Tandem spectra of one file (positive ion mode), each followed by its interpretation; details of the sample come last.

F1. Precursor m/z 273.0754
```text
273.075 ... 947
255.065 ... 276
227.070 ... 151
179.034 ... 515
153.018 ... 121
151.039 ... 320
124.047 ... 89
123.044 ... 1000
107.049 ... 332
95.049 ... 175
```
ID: Tentatively BIDD:ER0071, O=C1c2c(O)cc(O)cc2OCC1c1ccc(O)cc1 (C15H12O5, [M+H]+). Class: Isoflavonoids. Confidence 0.53. tR 205 s.
Chance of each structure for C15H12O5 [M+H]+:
0.53 BIDD:ER0071, O=C1c2c(O)cc(O)cc2OCC1c1ccc(O)cc1
0.18 6-Hydroxydihydrodaidzein, O=C1c2cc(O)c(O)cc2OCC1c1ccc(O)cc1
0.05 8-Hydroxydihydrodaidzein, O=C1c2ccc(O)c(O)c2OCC1c1ccc(O)cc1
0.04 7,8-dihydroxy-3-(4-hydroxyphenyl)-3,4-dihydrochromen-2-one, O=C1Oc2c(ccc(O)c2O)CC1c1ccc(O)cc1
0.20 other
Assigned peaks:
95.049 C6H7O+ (loss of C9H6O4)
107.049 C7H7O+ (loss of C8H6O4)
123.044 C7H7O2+ (loss of C8H6O3)
151.039 C8H7O3+ (loss of C7H6O2)
153.018 C7H5O4+ (loss of C8H8O)
179.034 C9H7O4+ (loss of C6H6O)
227.070 C14H11O3+ (loss of CH2O2)
255.065 C15H11O4+ (loss of H2O)
273.075 precursor

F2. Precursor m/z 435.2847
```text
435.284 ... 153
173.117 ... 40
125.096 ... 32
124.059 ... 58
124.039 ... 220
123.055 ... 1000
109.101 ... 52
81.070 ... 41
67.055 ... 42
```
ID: Tentative composition C24H39N2O5+. This scan alone may not settle the call. Confidence 0.72. tR 205 s.
Assigned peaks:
67.055 C5H7+
81.070 C6H9+
109.101 C8H13+
123.055 C6H7N2O+
124.039 C6H6NO2+
435.284 precursor

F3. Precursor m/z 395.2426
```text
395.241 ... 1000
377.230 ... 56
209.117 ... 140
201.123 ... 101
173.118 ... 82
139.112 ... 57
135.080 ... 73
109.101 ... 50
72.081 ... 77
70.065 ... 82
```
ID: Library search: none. Formula: undetermined. Small ions: 173.118 C9H17O3+, 109.101 C8H13+, 72.081 C4H10N+, 70.065 C4H8N+. tR 205 s.

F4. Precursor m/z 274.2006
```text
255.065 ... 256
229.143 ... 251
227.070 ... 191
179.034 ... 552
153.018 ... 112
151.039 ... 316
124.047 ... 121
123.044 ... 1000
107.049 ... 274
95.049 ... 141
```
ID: The ion is C14H28NO4+. This scan alone may not settle the call. Confidence 0.90. tR 208 s.
Assigned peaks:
95.049 C6H7O+ (loss of C8H21NO3)
107.049 C7H7O+ (loss of C7H21NO3)
123.044 C7H7O2+ (loss of C7H21NO2)
229.143 C12H21O4+ (loss of C2H7N)

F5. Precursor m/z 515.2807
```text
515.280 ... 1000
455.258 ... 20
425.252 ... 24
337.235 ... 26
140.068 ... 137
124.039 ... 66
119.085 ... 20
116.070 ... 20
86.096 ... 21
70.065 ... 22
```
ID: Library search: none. Formula: undetermined. Mass differences fit C2H4O2 to 455.258. Small ions: 119.085 C9H11+, 116.070 C5H10NO2+, 86.096 C5H12N+, 70.065 C4H8N+. tR 209 s.

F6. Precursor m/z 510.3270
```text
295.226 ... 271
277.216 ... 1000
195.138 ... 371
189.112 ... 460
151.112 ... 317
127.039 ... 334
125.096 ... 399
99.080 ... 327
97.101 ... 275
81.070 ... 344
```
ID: Ion C24H48NO10+, likely [M+NH4]+ of C24H44O10; structure open. Confidence 0.88. tR 209 s.
Assigned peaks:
81.070 C6H9+
97.101 C7H13+
99.080 C6H11O+
125.096 C8H13O+
127.039 C6H7O3+
151.112 C10H15O+
189.112 C9H17O4+
195.138 C12H19O2+
277.216 C18H29O2+

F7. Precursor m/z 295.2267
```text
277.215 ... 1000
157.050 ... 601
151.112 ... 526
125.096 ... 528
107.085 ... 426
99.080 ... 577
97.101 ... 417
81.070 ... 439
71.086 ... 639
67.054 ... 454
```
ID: A weak lead: FA 18:3;O, C18H30O3, [M+H]+. Confidence 0.54. tR 210 s.
Assigned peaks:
67.054 C5H7+
71.086 C5H11+
81.070 C6H9+
97.101 C7H13+ (loss of C11H18O3)
99.080 C6H11O+ (loss of C12H20O2)
107.085 C8H11+ (loss of C10H20O3)
125.096 C8H13O+ (loss of C10H18O2)
151.112 C10H15O+ (loss of C8H16O2)
277.215 C18H29O2+ (loss of H2O)

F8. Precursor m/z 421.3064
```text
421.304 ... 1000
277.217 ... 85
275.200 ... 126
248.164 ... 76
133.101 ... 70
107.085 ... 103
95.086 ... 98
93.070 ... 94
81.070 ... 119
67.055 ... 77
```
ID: Tentative composition C24H41N2O4+. Confidence 0.53. tR 210 s.
Assigned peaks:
67.055 C5H7+
81.070 C6H9+
93.070 C7H9+
95.086 C7H11+
107.085 C8H11+
133.101 C10H13+
248.164 C15H22NO2+ (loss of C9H19NO2)
275.200 C18H27O2+ (loss of C6H14N2O2)
277.217 C18H29O2+ (loss of C6H12N2O2)
421.304 precursor

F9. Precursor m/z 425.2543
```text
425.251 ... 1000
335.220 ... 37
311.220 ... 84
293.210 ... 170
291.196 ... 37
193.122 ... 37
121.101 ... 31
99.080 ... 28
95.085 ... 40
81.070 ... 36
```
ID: Tentative composition C23H37O7+. Confidence 0.69. tR 210 s.
Assigned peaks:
81.070 C6H9+
95.085 C7H11+
99.080 C6H11O+
193.122 C12H17O2+
291.196 C18H27O3+ (loss of C5H10O4)
293.210 C18H29O3+ (loss of C5H8O4)
311.220 C18H31O4+ (loss of C5H6O3)
335.220 C20H31O4+ (loss of C3H6O3)
425.251 precursor

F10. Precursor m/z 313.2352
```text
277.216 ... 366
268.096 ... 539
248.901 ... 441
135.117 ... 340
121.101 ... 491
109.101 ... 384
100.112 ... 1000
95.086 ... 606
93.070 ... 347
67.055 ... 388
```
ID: Tentative composition C18H33O4+. Confidence 0.66. tR 211 s.
Assigned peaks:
67.055 C5H7+
93.070 C7H9+
95.086 C7H11+
109.101 C8H13+
135.117 C10H15+ (loss of C8H18O4)
277.216 C18H29O2+ (loss of 2 H2O)

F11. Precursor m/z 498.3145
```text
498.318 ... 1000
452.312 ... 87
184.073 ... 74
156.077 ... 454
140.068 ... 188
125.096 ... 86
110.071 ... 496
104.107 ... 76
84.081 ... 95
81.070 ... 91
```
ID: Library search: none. Formula: undetermined. Small ions: 104.107 C5H14NO+, 84.081 C5H10N+, 81.070 C6H9+. tR 211 s.

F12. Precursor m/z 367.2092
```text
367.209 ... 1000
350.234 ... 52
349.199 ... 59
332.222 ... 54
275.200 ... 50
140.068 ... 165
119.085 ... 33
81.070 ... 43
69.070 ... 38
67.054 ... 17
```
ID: Ion C18H32NaO6+, likely [M+Na]+ of C18H32O6; structure open. This scan alone may not settle the call. Confidence 0.71. tR 212 s.
Assigned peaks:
67.054 C5H7+
69.070 C5H9+
81.070 C6H9+
119.085 C9H11+
275.200 C18H27O2+ (loss of H5NaO4)
349.199 C18H30NaO5+ (loss of H2O)
367.209 precursor

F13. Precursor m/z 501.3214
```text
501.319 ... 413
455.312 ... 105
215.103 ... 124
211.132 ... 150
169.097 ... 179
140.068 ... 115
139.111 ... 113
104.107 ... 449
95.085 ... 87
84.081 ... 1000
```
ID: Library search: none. Formula: undetermined. Small ions: 104.107 C5H14NO+, 95.085 C7H11+, 84.081 C5H10N+. tR 212 s.

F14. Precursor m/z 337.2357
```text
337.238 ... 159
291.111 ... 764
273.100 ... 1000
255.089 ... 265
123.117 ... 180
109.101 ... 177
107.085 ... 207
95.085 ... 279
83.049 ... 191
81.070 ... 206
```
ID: Ion C20H33O4+, likely [M+H]+ of C20H32O4; structure open. Confidence 0.73. tR 212 s.
Assigned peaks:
81.070 C6H9+
83.049 C5H7O+
95.085 C7H11+
107.085 C8H11+
109.101 C8H13+
123.117 C9H15+
337.238 precursor

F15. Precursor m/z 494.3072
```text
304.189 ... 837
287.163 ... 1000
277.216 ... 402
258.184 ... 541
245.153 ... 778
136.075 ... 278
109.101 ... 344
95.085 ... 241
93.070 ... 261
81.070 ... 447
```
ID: Ion C27H44NO7+, likely [M+H]+ of C27H43NO7; structure open. Confidence 0.84. tR 212 s.
Assigned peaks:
81.070 C6H9+
93.070 C7H9+
95.085 C7H11+
109.101 C8H13+
136.075 C8H10NO+
245.153 C16H21O2+
258.184 C17H24NO+
277.216 C18H29O2+
287.163 C18H23O3+
304.189 C18H26NO3+ (loss of C9H18O4)

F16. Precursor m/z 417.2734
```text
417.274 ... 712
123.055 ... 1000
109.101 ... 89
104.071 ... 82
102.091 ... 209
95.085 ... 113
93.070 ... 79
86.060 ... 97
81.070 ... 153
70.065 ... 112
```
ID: Tentative composition C22H38N2NaO4+. Another ion of the same compound would help confirm this. Confidence 0.54. tR 213 s.
Assigned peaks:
70.065 C4H8N+
81.070 C6H9+
86.060 C4H8NO+
93.070 C7H9+
95.085 C7H11+
102.091 C5H12NO+
104.071 C4H10NO2+
109.101 C8H13+
123.055 C6H7N2O+
417.274 precursor

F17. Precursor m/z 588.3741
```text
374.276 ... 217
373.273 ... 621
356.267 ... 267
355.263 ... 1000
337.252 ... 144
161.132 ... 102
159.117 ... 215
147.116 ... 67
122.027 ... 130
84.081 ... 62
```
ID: Ion C30H54NO10+, likely [M+NH4]+ of C30H50O10; structure open. Much of the strong signal is not assigned to this ion. tR 213 s.

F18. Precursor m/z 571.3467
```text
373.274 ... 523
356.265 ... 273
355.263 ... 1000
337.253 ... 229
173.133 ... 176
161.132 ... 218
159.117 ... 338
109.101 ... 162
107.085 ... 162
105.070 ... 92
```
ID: Ion C30H51O10+, likely [M+H]+ of C30H50O10; structure open. Confidence 0.96. tR 214 s.
Chance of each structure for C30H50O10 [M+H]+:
0.10 CC(CCC(=O)O)C1CCC2C3C(O)C(O)C4CC(OC5OC(CO)C(O)C(O)C5O)CCC4(C)C3CCC12C
0.06 CC(CCC(=O)O)C1CCC2C3C(O)C(OC4OC(CO)C(O)C(O)C4O)C4CC(O)CCC4(C)C3CCC12C (in silico)
0.84 other
Assigned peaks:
105.070 C8H9+
107.085 C8H11+
109.101 C8H13+
159.117 C12H15+
161.132 C12H17+
173.133 C13H17+
373.274 C24H37O3+ (loss of C6H14O7)

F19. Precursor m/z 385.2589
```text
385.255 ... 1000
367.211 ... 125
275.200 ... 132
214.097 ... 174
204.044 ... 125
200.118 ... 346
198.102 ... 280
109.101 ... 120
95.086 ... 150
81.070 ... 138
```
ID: The ion is C21H37O6+. This scan alone may not settle the call. Confidence 0.94. tR 214 s.
Assigned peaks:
81.070 C6H9+
95.086 C7H11+
109.101 C8H13+
198.102 C14H14O+•
275.200 C18H27O2+ (loss of C3H10O4)
385.255 precursor

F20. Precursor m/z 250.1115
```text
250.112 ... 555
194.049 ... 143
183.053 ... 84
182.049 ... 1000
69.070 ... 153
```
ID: Tentatively N-(3-methylbut-2-enyl)-2-methylsulfanyl-7H-purin-6-amine, CSc1nc(NCC=C(C)C)c2[nH]cnc2n1 (C11H15N5S, [M+H]+). Confidence 0.62. tR 216 s.
Chance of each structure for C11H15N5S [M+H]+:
0.62 N-(3-methylbut-2-enyl)-2-methylsulfanyl-7H-purin-6-amine, CSc1nc(NCC=C(C)C)c2[nH]cnc2n1
0.38 other
Assigned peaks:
69.070 C5H9+ (loss of C6H7N5S)
182.049 C6H8N5S+ (loss of C5H8)
194.049 C7H8N5S+ (loss of C4H8)
250.112 precursor

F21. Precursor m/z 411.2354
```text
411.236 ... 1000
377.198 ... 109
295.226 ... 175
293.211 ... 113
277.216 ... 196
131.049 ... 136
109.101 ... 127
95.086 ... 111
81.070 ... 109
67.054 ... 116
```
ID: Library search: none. Formula: undetermined. Small ions: 109.101 C8H13+, 95.086 C7H11+, 81.070 C6H9+, 67.054 C5H7+. tR 217 s.

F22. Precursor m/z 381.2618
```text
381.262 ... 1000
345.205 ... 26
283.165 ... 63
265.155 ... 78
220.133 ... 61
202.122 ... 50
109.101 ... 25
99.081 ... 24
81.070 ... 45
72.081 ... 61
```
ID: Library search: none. Formula: undetermined. Small ions: 109.101 C8H13+, 81.070 C6H9+, 72.081 C4H10N+. tR 217 s.

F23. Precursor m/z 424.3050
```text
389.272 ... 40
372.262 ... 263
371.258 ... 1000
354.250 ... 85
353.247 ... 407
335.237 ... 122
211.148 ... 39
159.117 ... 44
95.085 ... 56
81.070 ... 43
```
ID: [M+NH4]+ of C24H38O5; probably 3-Dehydrocholic acid, CC(CCC(=O)O)C1CCC2C3C(O)CC4CC(=O)CCC4(C)C3CC(O)C12C or a near isomer. Confidence 0.87. tR 218 s.
Chance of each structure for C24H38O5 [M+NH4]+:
0.39 3-Dehydrocholic acid, CC(CCC(=O)O)C1CCC2C3C(O)CC4CC(=O)CCC4(C)C3CC(O)C12C
0.61 other
Assigned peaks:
81.070 C6H9+
95.085 C7H11+
159.117 C12H15+
335.237 C24H31O+ (loss of H11NO4)
353.247 C24H33O2+ (loss of H9NO3)
371.258 C24H35O3+ (loss of 2 H2O + NH3)

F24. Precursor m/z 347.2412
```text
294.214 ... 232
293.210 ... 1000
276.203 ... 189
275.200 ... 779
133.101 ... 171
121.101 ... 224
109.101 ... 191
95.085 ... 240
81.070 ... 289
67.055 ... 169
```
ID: Ion C18H35O6+, likely [M+H]+ of C18H34O6; structure open. Confidence 1.00. tR 219 s.
Chance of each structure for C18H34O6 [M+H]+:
0.30 Phloionic acid, O=C(O)CCCCCCCC(O)C(O)CCCCCCCC(=O)O
0.70 other
Assigned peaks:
67.055 C5H7+
81.070 C6H9+
95.085 C7H11+
109.101 C8H13+
133.101 C10H13+
275.200 C18H27O2+ (loss of H8O4)
293.210 C18H29O3+ (loss of 3 H2O)

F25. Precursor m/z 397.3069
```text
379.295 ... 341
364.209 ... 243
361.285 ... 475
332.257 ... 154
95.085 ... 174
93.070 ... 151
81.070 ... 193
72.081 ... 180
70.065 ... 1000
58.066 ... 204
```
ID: Tentative composition C22H41N2O4+. Confidence 0.73. tR 219 s.
Assigned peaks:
58.066 C3H8N+
70.065 C4H8N+
72.081 C4H10N+
81.070 C6H9+
93.070 C7H9+
95.085 C7H11+
332.257 C21H34NO2+ (loss of CH7NO2)
361.285 C22H37N2O2+ (loss of 2 H2O)
379.295 C22H39N2O3+ (loss of H2O)

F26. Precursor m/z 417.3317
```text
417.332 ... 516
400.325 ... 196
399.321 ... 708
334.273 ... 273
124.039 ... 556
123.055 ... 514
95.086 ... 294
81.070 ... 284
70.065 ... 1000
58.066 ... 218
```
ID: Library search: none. Formula: undetermined. Mass differences fit H2O to 399.321. Small ions: 95.086 C7H11+, 81.070 C6H9+, 70.065 C4H8N+, 58.066 C3H8N+. tR 220 s.

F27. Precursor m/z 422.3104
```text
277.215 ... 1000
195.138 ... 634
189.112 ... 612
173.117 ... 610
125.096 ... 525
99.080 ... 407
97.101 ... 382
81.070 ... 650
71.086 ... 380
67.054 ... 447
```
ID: Likely the lipid MG 18:1;O3 (C21H40O7, [M+NH4]+). Confidence 0.84. tR 221 s.
Assigned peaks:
67.054 C5H7+
71.086 C5H11+
81.070 C6H9+
97.101 C7H13+
99.080 C6H11O+
125.096 C8H13O+
173.117 C9H17O3+
189.112 C9H17O4+
195.138 C12H19O2+
277.215 C18H29O2+ (loss of C3H15NO5)

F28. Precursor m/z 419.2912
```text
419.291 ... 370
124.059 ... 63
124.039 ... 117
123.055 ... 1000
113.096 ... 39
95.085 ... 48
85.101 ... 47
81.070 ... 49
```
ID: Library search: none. Candidate ion formulas, none certain: C24H39N2O4+ (91% of fragment height). tR 221 s.

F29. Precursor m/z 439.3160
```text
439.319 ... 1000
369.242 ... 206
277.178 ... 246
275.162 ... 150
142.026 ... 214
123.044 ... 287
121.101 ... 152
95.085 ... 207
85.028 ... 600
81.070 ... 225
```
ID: Tentative composition C24H43N2O5+. Another ion of the same compound would help confirm this. Confidence 0.67. tR 222 s.
Assigned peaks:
81.070 C6H9+
85.028 C4H5O2+
95.085 C7H11+
123.044 C7H7O2+
142.026 C6H6O4+•
277.178 C17H25O3+ (loss of C7H18N2O2)
439.319 precursor

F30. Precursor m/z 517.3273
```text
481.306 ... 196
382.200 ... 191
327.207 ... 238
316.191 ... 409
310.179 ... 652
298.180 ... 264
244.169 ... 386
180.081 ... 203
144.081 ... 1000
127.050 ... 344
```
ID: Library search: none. Formula: undetermined. Mass differences fit 2 H2O to 481.306. Small ions: 144.081 C10H10N+, 127.050 C5H7N2O2+. tR 222 s.

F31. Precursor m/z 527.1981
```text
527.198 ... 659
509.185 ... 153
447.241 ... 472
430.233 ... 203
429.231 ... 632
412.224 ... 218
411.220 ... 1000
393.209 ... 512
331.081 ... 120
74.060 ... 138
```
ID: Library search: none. Candidate ion formulas, none certain: C23H35N4O6S2+ (98% of fragment height). Mass differences fit SO3 to 447.241. Small ions: 74.060 C3H8NO+. tR 224 s.

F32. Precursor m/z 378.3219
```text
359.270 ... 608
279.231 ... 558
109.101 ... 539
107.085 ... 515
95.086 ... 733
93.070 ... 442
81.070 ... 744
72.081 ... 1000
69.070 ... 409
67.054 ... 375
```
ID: Tentative composition C20H44NO5+. This scan alone may not settle the call. Confidence 0.75. tR 225 s.
Assigned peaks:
67.054 C5H7+
69.070 C5H9+
81.070 C6H9+
93.070 C7H9+
95.086 C7H11+
107.085 C8H11+
109.101 C8H13+
279.231 C18H31O2+ (loss of C2H13NO3)

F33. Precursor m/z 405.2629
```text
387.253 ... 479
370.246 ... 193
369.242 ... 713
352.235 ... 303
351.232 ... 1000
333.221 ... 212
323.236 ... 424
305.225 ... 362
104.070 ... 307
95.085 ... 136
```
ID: Ion C24H37O5+, likely [M+H]+ of C24H36O5; structure open. Confidence 0.82. tR 226 s.
Chance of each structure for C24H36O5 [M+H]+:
0.15 12alpha-hydroxy-3,7-diketocholanic acid, CC(CCC(=O)O)C1CCC2C3C(=O)CC4CC(=O)CCC4(C)C3CC(O)C12C
0.09 3alpha,12alpha-Dihydroxy-6-oxo-5beta-chol-7-en-24-oic Acid, CC(CCC(=O)O)C1CCC2C3=CC(=O)C4CC(O)CCC4(C)C3CC(O)C21C
0.04 6,7-diketolithocholic acid, CC(CCC(=O)O)C1CCC2C3C(=O)C(=O)C4CC(O)CCC4(C)C3CCC12C
0.04 3alpha-Hydroxy-1,7-dioxo-5beta-cholan-24-oic Acid, CC(CCC(=O)O)C1CCC2C3C(=O)CC4CC(O)CC(=O)C4(C)C3CCC12C
0.03 2beta,3beta-Dihydroxy-6-oxo-5alpha-chol-7-en-24-oic acid, CC(CCC(=O)O)C1CCC2C3=CC(=O)C4CC(O)C(O)CC4(C)C3CCC21C
0.65 other
Assigned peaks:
95.085 C7H11+
305.225 C23H29+ (loss of CH8O5)
323.236 C23H31O+ (loss of CH6O4)
333.221 C24H29O+ (loss of H8O4)
351.232 C24H31O2+ (loss of 3 H2O)
369.242 C24H33O3+ (loss of 2 H2O)
387.253 C24H35O4+ (loss of H2O)

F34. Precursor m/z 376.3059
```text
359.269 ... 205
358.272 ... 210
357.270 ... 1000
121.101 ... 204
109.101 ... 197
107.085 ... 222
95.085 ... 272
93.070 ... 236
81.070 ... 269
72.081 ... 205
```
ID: Tentative composition C20H42NO5+. This scan alone may not settle the call. Confidence 0.88. tR 227 s.
Assigned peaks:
81.070 C6H9+
93.070 C7H9+
95.085 C7H11+
107.085 C8H11+
109.101 C8H13+

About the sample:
Organism: Mus musculus
Instrument: Q Exactive
Preparation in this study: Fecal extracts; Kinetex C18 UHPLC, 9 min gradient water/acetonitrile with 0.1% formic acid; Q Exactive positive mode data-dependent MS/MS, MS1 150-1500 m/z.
Strain: C57BL/6N
Method: C18 UHPLC, Q Exactive, positive mode
Material: feces
Study: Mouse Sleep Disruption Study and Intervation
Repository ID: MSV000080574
